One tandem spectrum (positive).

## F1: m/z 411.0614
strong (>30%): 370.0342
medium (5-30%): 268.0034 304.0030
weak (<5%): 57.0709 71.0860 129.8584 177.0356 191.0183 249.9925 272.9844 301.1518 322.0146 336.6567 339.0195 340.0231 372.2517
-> Formula candidates: C15H15N4O8S+ (84% of fragment height). Elutes at 165 s.

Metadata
Organism: Ensete ventricosum
Acquired on: Orbitrap Fusion
Setting: botanical garden, adult live plants
Material: leaf
Study: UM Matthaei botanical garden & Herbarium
Tags: Plant peptides
